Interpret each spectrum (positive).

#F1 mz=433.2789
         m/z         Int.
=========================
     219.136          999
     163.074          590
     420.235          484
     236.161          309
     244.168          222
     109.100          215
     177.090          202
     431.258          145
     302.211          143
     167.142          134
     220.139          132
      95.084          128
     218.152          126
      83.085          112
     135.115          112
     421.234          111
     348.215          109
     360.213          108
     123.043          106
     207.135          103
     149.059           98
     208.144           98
Small ions: 135.115 C10H15+, 109.100 C8H13+, 83.085 C6H11+. No confident formula. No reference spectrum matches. Retention time: 6.7 min.

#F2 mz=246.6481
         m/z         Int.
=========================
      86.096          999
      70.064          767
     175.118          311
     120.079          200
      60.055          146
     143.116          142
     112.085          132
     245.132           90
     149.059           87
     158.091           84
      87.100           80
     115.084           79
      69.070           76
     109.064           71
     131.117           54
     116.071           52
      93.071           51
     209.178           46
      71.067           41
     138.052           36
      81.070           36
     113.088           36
No confident formula. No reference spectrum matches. Retention time: 5.0 min.

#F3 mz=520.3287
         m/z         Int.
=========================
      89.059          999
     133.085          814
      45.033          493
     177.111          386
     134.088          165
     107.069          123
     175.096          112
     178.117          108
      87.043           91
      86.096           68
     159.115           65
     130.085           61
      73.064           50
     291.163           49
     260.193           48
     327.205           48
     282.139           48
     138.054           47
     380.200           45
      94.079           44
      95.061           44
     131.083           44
Main product ions: 177.111 C8H17O4+, 175.096 C8H15O4+, 133.085 C6H13O3+, 107.069 C4H11O3+, 89.059 C4H9O2+, 45.033 C2H5O+. [M+NH4]+ of C22H46O12, probably undecaethylene glycol, OCCOCCOCCOCCOCCOCCOCCOCCOCCOCCOCCO. Retention time: 5.6 min.
Structure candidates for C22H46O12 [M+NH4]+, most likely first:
undecaethylene glycol, OCCOCCOCCOCCOCCOCCOCCOCCOCCOCCOCCO: 0.78
not listed: 0.22

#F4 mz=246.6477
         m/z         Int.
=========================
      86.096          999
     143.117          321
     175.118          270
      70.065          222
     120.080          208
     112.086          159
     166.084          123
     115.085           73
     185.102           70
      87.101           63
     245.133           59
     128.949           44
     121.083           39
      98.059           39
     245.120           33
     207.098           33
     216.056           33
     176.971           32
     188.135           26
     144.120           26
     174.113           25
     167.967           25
No confident formula. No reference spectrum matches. Retention time: 5.0 min.

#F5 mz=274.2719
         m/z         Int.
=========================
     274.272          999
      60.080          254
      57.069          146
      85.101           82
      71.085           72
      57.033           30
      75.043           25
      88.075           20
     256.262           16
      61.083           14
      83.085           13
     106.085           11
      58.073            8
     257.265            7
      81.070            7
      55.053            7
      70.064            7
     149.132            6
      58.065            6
Main product ions: 85.101 C6H13+, 71.085 C5H11+, 60.080 C3H10N+, 57.069 C4H9+. Tentatively (3-decoxy-2-hydroxypropyl)-trimethylazanium, CCCCCCCCCCOCC(O)C[N+](C)(C)C or a related isomer (C16H36NO2, [M]+). Retention time: 7.3 min.
Structure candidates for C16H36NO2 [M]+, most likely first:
(3-decoxy-2-hydroxypropyl)-trimethylazanium, CCCCCCCCCCOCC(O)C[N+](C)(C)C: 0.53
not listed: 0.47

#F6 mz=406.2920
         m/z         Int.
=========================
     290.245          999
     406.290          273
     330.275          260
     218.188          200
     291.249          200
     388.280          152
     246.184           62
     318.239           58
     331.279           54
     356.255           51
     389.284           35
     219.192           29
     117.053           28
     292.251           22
Formula candidates: C24H40NO4+ 0.94. Top candidate: [M+H]+ of C24H39NO4. Assuming C24H40NO4+: assigned ions: 290.245 C19H32NO+, 218.188 C15H24N+. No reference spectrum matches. Retention time: 6.7 min.

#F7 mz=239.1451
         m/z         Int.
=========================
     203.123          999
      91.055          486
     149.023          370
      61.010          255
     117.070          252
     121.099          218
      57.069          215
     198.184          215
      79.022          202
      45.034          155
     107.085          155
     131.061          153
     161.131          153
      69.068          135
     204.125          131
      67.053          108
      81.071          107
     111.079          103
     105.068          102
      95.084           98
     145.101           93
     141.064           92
Small ions: 161.131 C12H17+, 107.085 C8H11+, 105.068 C8H9+, 95.084 C7H11+, 67.053 C5H7+, 57.069 C4H9+, 45.034 C2H5O+. No confident formula. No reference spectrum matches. Retention time: 8.1 min.

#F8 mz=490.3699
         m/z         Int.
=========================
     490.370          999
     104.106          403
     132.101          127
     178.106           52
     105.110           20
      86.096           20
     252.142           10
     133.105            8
Fragment formulas: 178.106 C7H16NO4+, 132.101 C6H14NO2+, 104.106 C5H14NO+, 86.096 C5H12N+. Likely LDGCC 16:0, CCCCCCCCCCCCCCCC(=O)OCC(O)COC(OCC[N+](C)(C)C)C(=O)[O-] or a close isomer (C26H51NO7, [M+H]+). Retention time: 8.5 min.
Structure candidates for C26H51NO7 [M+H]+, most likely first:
LDGCC 16:0, CCCCCCCCCCCCCCCC(=O)OCC(O)COC(OCC[N+](C)(C)C)C(=O)[O-]: 0.83
not listed: 0.17

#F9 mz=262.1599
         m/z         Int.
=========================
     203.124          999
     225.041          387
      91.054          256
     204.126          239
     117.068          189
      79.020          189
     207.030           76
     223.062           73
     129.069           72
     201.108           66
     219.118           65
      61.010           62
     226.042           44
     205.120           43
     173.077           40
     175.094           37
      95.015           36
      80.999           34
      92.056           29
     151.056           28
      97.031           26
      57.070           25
Small ions: 129.069 C10H9+, 117.068 C9H9+, 91.054 C7H7+. Often a marker: 91.054 (benzyl or tropylium); isomers are possible. No confident formula. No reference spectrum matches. Retention time: 7.5 min.

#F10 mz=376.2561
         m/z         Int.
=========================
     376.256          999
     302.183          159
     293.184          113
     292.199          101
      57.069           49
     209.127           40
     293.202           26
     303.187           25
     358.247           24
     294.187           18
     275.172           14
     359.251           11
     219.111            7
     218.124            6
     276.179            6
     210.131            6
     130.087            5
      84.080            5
Mass differences fit H2O to 358.247. Assigned ions: 302.183 C17H24N3O2+, 293.184 C16H25N2O3+. [M+H]+ of C21H33N3O3, probably CC(C)(C)C(=O)Nc1cc(NC(=O)C(C)(C)C)cc(NC(=O)C(C)(C)C)c1. Class: Benzene and substituted derivatives. Retention time: 8.3 min.
Structure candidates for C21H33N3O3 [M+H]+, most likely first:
CC(C)(C)C(=O)Nc1cc(NC(=O)C(C)(C)C)cc(NC(=O)C(C)(C)C)c1: 0.76
not listed: 0.24

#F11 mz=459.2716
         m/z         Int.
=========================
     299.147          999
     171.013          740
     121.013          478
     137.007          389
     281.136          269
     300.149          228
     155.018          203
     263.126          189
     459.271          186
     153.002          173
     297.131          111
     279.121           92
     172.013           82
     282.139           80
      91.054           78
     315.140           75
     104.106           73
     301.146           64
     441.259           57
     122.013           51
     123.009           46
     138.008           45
Small ions: 104.106 C5H14NO+, 91.054 C7H7+. No confident formula. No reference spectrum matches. Retention time: 8.1 min.

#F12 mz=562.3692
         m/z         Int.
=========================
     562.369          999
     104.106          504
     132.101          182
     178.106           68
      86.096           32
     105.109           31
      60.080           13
Peaks explained: 132.101 C6H14NO2+, 104.106 C5H14NO+. Tentatively LDGCC 22:6, CCC=CCC=CCC=CCC=CCC=CCC=CCCC(=O)OCC(O)COC(OCC[N+](C)(C)C)C(=O)[O-] or a related isomer (C32H51NO7, [M+H]+). Retention time: 8.5 min.
Structure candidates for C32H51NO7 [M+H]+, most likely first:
LDGCC 22:6, CCC=CCC=CCC=CCC=CCC=CCC=CCCC(=O)OCC(O)COC(OCC[N+](C)(C)C)C(=O)[O-]: 0.64
CCC=CCC=CCC=CCC=CCC=CCC=CCCC(=O)OC(CO)COC(OCC[N+](C)(C)C)C(=O)[O-] (in silico): 0.03
not listed: 0.33

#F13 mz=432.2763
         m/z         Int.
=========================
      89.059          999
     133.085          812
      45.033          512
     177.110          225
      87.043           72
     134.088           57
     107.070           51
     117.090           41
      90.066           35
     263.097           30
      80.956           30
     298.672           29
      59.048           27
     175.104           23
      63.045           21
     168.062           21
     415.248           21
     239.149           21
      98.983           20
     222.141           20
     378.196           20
Fragments: 133.085 C6H13O3+, 89.059 C4H9O2+, 45.033 C2H5O+. [M+NH4]+ of C18H38O10, probably Nonaethylene glycol, OCCOCCOCCOCCOCCOCCOCCOCCOCCO. Class: Organooxygen compounds. Retention time: 5.4 min.
Structure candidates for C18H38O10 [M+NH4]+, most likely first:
Nonaethylene glycol, OCCOCCOCCOCCOCCOCCOCCOCCOCCO: 0.83
not listed: 0.17

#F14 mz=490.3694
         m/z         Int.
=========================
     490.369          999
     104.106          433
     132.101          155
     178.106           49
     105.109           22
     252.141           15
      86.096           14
Fragment formulas: 178.106 C7H16NO4+, 132.101 C6H14NO2+, 104.106 C5H14NO+. Likely LDGCC 16:0, CCCCCCCCCCCCCCCC(=O)OCC(O)COC(OCC[N+](C)(C)C)C(=O)[O-] or a close isomer (C26H51NO7, [M+H]+). Retention time: 8.5 min.
Structure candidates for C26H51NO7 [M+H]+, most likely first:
LDGCC 16:0, CCCCCCCCCCCCCCCC(=O)OCC(O)COC(OCC[N+](C)(C)C)C(=O)[O-]: 0.83
not listed: 0.17

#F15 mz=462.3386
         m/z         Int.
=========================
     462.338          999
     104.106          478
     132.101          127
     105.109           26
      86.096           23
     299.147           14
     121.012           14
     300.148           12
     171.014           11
Assigned ions: 132.101 C6H14NO2+, 104.106 C5H14NO+. Tentatively LDGCC 14:0, CCCCCCCCCCCCCC(=O)OCC(O)COC(OCC[N+](C)(C)C)C(=O)[O-] or a related isomer (C24H47NO7, [M+H]+). Retention time: 8.2 min.
Structure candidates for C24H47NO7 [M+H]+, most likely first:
LDGCC 14:0, CCCCCCCCCCCCCC(=O)OCC(O)COC(OCC[N+](C)(C)C)C(=O)[O-]: 0.62
not listed: 0.38

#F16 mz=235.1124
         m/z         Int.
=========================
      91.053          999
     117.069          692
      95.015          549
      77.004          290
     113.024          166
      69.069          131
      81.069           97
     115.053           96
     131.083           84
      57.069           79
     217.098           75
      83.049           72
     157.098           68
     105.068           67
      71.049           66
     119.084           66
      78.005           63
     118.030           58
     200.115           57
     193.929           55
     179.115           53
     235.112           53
Small ions: 119.084 C9H11+, 117.069 C9H9+, 115.053 C9H7+, 91.053 C7H7+, 83.049 C5H7O+, 81.069 C6H9+, 69.069 C5H9+, 57.069 C4H9+. Often a marker: 91.053 (benzyl or tropylium); isomers are possible. No confident formula. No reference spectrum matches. Retention time: 7.1 min.

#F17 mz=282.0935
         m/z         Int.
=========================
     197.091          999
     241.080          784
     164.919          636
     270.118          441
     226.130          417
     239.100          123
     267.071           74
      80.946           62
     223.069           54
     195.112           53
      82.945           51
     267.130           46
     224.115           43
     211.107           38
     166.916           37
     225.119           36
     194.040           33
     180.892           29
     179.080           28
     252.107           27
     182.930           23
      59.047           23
Tentative composition C11H17NNaO6+. This ion alone may not settle the call. Some main peaks are unassigned, so the spectrum may be mixed. Retention time: 1.4 min.

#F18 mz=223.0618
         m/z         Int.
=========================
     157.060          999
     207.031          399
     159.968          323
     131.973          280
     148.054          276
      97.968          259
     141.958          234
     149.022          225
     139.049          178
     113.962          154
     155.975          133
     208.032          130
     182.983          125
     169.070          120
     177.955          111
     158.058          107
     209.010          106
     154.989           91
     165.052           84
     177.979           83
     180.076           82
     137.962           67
No confident formula. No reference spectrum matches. Retention time: 7.4 min.

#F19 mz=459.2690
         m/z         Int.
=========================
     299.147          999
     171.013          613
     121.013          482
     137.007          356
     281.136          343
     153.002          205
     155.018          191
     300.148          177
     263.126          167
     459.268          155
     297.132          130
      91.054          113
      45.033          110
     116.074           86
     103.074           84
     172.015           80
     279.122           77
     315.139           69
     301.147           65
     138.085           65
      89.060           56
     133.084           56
Small ions: 91.054 C7H7+, 89.060 C4H9O2+, 45.033 C2H5O+. No confident formula. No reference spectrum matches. Retention time: 7.8 min.

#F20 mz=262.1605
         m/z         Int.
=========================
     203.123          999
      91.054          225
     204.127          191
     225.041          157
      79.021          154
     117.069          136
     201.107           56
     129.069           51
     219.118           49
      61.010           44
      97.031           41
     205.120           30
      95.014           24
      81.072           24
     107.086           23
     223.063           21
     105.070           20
Small ions: 129.069 C10H9+, 117.069 C9H9+, 91.054 C7H7+. Often a marker: 91.054 (benzyl or tropylium); isomers are possible. No confident formula. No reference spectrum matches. Retention time: 7.5 min.

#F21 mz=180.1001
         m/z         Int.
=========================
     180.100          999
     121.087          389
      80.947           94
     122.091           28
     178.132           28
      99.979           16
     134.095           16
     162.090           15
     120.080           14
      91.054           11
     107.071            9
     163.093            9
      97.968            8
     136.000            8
Tentative composition C10H14NO2+. This spectrum alone may not be enough to confirm it. Retention time: 1.2 min.

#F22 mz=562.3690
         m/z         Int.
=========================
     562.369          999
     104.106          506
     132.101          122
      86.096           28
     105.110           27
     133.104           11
Tentatively LDGCC 22:6, CCC=CCC=CCC=CCC=CCC=CCC=CCCC(=O)OCC(O)COC(OCC[N+](C)(C)C)C(=O)[O-] or a related isomer (C32H51NO7, [M+H]+). Retention time: 8.5 min.
Structure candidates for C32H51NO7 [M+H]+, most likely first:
LDGCC 22:6, CCC=CCC=CCC=CCC=CCC=CCC=CCCC(=O)OCC(O)COC(OCC[N+](C)(C)C)C(=O)[O-]: 0.66
CCC=CCC=CCC=CCC=CCC=CCC=CCCC(=O)OC(CO)COC(OCC[N+](C)(C)C)C(=O)[O-] (in silico): 0.03
not listed: 0.31

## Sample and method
The study covers: Taonia atomaria, Dictyota dichotoma, Dictyota spiralis, Padina pavonica
Acquired on: HR-LCMS q-Tof
Preparation in this study: Brown algae extracted with methanol, either a 5 s surface dip or a 24 h total extraction; analysed by HR-LC-MS on a q-ToF instrument.
Material: brown alga thallus
Title: 4 seaweed surface and total metabolome Villefranche CMAPO project
Accession: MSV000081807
